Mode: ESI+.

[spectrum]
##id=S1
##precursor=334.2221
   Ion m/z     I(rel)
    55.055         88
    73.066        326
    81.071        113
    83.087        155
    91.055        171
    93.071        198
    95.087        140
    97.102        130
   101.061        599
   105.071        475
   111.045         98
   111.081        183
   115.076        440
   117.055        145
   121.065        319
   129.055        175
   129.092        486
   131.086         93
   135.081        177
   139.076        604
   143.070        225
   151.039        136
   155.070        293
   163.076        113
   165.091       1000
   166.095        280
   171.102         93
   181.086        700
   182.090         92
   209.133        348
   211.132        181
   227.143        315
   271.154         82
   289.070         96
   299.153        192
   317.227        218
Small ions: 131.086 C10H11+, 117.055 C5H9O3+, 111.081 C7H11O+, 105.071 C8H9+, 101.061 C5H9O2+, 97.102 C7H13+, 95.087 C7H11+, 93.071 C7H9+, 91.055 C7H7+, 83.087 C6H11+, 81.071 C6H9+, 73.066 C4H9O+, 55.055 C4H7+. Formula candidates: C16H32NO6+ (score 0.45, explains 75%). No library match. RT 8.1 min.

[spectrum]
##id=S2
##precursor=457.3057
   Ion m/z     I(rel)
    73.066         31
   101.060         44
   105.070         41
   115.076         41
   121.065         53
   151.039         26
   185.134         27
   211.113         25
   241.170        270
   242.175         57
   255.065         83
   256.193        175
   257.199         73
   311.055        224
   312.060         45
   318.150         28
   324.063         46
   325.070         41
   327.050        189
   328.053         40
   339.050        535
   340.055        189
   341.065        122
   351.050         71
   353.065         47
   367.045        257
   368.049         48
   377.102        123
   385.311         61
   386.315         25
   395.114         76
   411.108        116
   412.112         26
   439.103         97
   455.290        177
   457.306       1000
Small ions: 121.065 C8H9O+, 105.070 C8H9+, 101.060 C5H9O2+, 73.066 C4H9O+. No formula scored well. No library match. RT 8.1 min.

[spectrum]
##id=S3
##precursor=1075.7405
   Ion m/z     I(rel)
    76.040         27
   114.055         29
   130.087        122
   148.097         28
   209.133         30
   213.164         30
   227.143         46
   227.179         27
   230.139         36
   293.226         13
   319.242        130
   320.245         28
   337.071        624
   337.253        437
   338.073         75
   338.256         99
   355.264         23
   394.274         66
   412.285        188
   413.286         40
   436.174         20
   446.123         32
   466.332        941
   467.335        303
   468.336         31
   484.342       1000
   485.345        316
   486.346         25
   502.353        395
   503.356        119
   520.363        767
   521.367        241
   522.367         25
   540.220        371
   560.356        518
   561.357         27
Tentative composition C60H103N2O14+. This ion alone may not settle the call. RT 8.1 min.
Annotated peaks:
130.087 C6H12NO2+
227.143 C16H19O+
319.242 C24H31+
337.071 C19H13O6+
337.253 C24H33O+
394.274 C26H36NO2+
412.285 C26H38NO3+
466.332 C30H44NO3+
484.342 C30H46NO4+
502.353 C30H48NO5+

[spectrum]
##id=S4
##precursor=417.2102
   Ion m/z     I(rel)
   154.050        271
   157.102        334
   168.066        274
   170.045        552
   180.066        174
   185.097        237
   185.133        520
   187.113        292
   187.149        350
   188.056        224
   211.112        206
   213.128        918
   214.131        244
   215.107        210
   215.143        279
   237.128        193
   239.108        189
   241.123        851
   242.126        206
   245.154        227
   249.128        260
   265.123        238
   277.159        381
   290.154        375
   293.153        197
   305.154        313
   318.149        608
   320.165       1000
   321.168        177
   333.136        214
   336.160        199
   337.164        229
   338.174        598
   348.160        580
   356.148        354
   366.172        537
Probably not a sample metabolite as such: calcium adduct ion, CaC18H37N2O4S+. RT 8.1 min.

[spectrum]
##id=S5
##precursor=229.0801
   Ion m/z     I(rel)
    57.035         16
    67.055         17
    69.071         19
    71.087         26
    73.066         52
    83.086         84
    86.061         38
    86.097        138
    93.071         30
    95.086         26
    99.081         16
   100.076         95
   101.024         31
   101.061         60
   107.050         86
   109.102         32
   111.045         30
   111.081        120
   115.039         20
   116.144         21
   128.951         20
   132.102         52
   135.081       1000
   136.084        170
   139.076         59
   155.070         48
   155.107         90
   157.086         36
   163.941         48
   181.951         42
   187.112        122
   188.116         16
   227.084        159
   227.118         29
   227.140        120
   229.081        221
Small ions: 101.061 C5H9O2+, 100.076 C5H10NO+, 73.066 C4H9O+. No formula scored well. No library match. RT 8.1 min.

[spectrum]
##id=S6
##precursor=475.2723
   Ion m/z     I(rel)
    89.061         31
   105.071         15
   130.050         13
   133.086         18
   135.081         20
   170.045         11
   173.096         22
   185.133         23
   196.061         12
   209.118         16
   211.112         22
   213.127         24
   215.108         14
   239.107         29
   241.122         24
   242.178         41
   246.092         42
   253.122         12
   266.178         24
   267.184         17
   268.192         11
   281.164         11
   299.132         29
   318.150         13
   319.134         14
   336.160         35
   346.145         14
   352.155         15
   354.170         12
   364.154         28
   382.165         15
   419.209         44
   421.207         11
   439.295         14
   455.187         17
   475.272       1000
Small ions: 130.050 C5H8NO3+, 105.071 C8H9+, 89.061 C4H9O2+. No formula scored well. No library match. RT 8.1 min.

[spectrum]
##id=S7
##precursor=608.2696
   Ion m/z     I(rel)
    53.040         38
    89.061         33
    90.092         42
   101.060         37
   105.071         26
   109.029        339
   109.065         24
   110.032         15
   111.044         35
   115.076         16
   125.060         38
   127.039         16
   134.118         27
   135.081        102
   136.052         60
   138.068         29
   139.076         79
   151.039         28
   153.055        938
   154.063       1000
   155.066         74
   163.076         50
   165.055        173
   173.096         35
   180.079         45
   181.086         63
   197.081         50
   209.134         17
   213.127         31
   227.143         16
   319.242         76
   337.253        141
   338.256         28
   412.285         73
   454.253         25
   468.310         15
Small ions: 109.029 C6H5O2+. Formula candidates: C30H42NO12+ (score 0.36, explains 96%). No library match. RT 8.1 min.

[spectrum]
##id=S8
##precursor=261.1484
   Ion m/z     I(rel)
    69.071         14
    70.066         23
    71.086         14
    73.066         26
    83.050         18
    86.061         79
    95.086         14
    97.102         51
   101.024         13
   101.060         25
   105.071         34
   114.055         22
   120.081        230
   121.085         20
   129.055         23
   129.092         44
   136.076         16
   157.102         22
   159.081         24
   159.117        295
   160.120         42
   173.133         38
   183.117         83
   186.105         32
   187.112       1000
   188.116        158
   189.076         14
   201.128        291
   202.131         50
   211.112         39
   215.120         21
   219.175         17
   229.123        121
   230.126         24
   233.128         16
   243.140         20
Precursor loses CH4O to 229.123, C2H4O2 to 201.128. Formula candidates: C16H21O3+ (score 0.88, explains 72%). Under C16H21O3+: fragment formulas: 229.123 C15H17O2+, 201.128 C14H17O+, 187.112 C13H15O+, 183.117 C14H15+, 159.117 C12H15+, 129.092 C7H13O2+, 97.102 C7H13+. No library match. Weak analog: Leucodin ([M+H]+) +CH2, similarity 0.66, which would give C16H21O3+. RT 8.1 min.

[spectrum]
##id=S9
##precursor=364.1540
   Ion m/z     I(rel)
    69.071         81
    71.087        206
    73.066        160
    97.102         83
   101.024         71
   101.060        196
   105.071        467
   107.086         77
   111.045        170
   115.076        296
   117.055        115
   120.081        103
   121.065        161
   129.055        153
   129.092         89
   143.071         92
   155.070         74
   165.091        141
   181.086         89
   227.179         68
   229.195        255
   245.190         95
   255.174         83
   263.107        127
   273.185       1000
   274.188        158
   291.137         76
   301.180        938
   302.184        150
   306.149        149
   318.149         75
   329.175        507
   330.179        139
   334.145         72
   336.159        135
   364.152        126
Tentative composition C22H22NO4+. This ion alone may not settle the call. Much of the strong signal is not assigned to this ion. RT 8.1 min.

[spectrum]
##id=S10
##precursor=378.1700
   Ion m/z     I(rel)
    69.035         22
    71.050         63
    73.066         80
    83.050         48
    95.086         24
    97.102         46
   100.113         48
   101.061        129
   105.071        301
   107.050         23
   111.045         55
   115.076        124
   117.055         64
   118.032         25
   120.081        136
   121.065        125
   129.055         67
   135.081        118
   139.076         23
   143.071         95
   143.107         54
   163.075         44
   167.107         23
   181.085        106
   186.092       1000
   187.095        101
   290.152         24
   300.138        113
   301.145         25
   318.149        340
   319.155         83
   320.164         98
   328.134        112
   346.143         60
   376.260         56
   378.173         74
Tentative composition C23H24NO4+. This ion alone may not settle the call. RT 8.1 min.
Annotated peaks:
71.050 C4H7O+
73.066 C4H9O+
83.050 C5H7O+
97.102 C7H13+
100.113 C6H14N+
101.061 C5H9O2+
105.071 C8H9+
111.045 C6H7O2+
115.076 C6H11O2+
117.055 C5H9O3+
120.081 C8H10N+
121.065 C8H9O+
129.055 C6H9O3+
135.081 C9H11O+
143.071 C7H11O3+
143.107 C8H15O2+
163.075 C10H11O2+
186.092 C12H12NO+ loss of C11H12O3
300.138 C21H18NO+ loss of C2H6O3
318.149 C21H20NO2+ loss of C2H4O2
320.164 C21H22NO2+ loss of C2H2O2
328.134 C22H18NO2+ loss of CH6O2
346.143 C22H20NO3+ loss of CH4O
378.173 precursor

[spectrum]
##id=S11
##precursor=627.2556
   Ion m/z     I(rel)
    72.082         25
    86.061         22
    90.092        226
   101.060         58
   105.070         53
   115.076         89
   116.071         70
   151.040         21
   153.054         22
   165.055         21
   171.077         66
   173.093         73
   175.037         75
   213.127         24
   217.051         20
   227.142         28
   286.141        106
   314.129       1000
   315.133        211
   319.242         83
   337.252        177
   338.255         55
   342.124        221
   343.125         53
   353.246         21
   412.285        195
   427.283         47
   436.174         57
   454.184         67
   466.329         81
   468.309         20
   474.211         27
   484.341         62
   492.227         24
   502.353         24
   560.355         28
Possibly a dimer of the ion at 314.129. Small ions: 171.077 C7H11N2O3+, 116.071 C5H10NO2+, 105.070 C8H9+, 90.092 C4H12NO+. No formula scored well. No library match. RT 8.1 min.

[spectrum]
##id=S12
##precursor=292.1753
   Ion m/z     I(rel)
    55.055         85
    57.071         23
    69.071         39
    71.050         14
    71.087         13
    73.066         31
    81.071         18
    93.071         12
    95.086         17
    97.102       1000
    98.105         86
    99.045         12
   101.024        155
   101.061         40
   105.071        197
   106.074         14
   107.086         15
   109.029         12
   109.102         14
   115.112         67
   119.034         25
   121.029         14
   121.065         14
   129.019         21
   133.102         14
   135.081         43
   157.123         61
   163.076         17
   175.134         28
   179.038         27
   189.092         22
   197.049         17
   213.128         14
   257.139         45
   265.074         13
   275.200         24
Tentative composition C13H26NO6+. RT 8.2 min.
Annotated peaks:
55.055 C4H7+
97.102 C7H13+ loss of C6H13NO6
101.024 C4H5O3+ loss of C9H21NO3
101.061 C5H9O2+ loss of C8H17NO4
105.071 C8H9+ loss of C5H17NO6
115.112 C7H15O+ loss of C6H11NO5
135.081 C9H11O+ loss of C4H15NO5
157.123 C9H17O2+ loss of C4H9NO4
257.139 C13H21O5+ loss of H2O + NH3

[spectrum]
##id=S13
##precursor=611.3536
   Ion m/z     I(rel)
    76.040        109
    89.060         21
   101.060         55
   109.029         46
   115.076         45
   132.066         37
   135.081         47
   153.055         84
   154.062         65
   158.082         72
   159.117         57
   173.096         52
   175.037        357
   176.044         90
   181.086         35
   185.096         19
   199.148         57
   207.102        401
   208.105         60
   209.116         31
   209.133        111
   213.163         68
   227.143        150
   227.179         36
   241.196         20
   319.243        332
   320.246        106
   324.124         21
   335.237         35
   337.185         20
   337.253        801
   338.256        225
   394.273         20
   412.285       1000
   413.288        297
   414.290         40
Small ions: 159.117 C12H15+, 101.060 C5H9O2+, 76.040 C2H6NO2+. Formula candidates: C31H51N2O10+ (score 0.11, explains 93%). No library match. RT 8.2 min.

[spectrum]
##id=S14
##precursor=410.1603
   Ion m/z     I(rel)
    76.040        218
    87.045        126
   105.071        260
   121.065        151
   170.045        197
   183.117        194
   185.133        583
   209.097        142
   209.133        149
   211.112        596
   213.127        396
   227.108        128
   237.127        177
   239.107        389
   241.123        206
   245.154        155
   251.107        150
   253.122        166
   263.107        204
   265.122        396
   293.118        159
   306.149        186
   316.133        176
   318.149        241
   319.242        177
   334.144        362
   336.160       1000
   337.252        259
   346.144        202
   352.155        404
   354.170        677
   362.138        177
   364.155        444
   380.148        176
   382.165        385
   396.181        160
Probably not a sample metabolite as such: calcium adduct ion, CaC17H28N3O6+. RT 8.2 min.

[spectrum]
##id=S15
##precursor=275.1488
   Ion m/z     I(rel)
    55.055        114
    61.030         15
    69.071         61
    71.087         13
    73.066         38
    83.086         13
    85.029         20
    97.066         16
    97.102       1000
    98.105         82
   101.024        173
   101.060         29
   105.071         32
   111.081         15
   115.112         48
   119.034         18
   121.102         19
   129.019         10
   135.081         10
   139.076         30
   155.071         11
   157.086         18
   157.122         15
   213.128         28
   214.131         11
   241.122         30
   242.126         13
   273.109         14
Ion C13H23O6+, likely [M+H]+ of C13H22O6; structure open. RT 8.2 min.
Annotated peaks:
55.055 C4H7+
69.071 C5H9+
97.102 C7H13+ loss of C6H10O6
101.024 C4H5O3+ loss of C9H18O3
115.112 C7H15O+ loss of C6H8O5

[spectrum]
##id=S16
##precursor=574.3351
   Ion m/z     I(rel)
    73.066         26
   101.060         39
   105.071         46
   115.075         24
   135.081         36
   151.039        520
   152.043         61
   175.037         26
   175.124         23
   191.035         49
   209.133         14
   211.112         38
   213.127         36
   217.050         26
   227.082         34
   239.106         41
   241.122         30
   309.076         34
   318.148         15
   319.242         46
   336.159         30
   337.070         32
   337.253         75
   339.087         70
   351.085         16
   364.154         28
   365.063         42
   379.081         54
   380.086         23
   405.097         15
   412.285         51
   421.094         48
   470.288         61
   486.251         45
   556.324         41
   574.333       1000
Tentative composition C30H49NNaO8+. This ion alone may not settle the call. RT 8.2 min.
Annotated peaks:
73.066 C4H9O+
101.060 C5H9O2+
105.071 C8H9+
115.075 C6H11O2+
135.081 C9H11O+
151.039 C8H7O3+
175.037 C8H8NaO3+
191.035 C10H7O4+
211.112 C15H15O+
213.127 C15H17O+
217.050 C12H9O4+
241.122 C14H18NaO2+
470.288 C26H41NNaO5+ loss of C4H8O3
486.251 C25H37NNaO7+ loss of C5H12O
556.324 C30H47NNaO7+ loss of H2O
574.333 precursor

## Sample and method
Source: Fusarium fujikuroi
Instrument: Q Exactive
Study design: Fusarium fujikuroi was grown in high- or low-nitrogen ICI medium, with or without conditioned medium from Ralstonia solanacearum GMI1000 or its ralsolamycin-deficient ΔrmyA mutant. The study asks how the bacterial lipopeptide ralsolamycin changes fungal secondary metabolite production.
Treatment: unconditioned medium control
Material: culture extract
Medium: low-nitrogen ICI medium (6 mM NH4NO3)
Data set: Fusarium
Repository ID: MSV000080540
